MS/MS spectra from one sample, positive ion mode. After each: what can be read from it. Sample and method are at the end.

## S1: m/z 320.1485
61.9471 2
71.0493 3 = C4H7O+
98.0599 12 = C5H8NO+
112.0757 9 = C6H10NO+
112.0936 2
136.1120 7 = C9H14N+ (loss of C8H8O5)
147.0440 2 = C9H7O2+ (loss of C8H15NO3)
150.0904 2 = C9H12NO+ (loss of C8H10O4)
169.1891 2
175.0381 3 = C10H7O3+ (loss of C7H15NO2)
189.0536 2 = C11H9O3+ (loss of C6H13NO2)
199.9013 2
213.1614 2
226.0864 2 = C14H12NO2+ (loss of C3H10O3)
228.1021 3 = C14H14NO2+ (loss of C3H8O3)
256.9070 2
273.0930 2
274.1071 21 = C15H16NO4+ (loss of C2H6O)
275.1098 4
291.1042 4
292.1156 7
320.1488 100 = C17H22NO5+ precursor
Result: C17H22NO5+; most likely C17H21NO5 as [M+H]+. No structure assigned. This scan alone may not settle the call. Confidence 0.86. RT = 131 s

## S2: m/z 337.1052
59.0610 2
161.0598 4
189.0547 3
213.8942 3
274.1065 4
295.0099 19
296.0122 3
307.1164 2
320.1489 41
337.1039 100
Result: The ion is C18H18NaO5+. Another ion of the same compound would help confirm this. RT = 131 s

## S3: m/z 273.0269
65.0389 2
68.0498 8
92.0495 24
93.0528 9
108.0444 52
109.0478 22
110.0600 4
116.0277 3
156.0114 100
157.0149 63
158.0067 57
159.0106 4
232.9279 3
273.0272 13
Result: No confident formula. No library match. RT = 132 s

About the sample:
Organism or sample type: Mus musculus
MS platform: Q Exactive
Run type: standard
Strain: C57BL/6N
Method: C18 UHPLC, Q Exactive, positive mode
Material: feces
Dataset: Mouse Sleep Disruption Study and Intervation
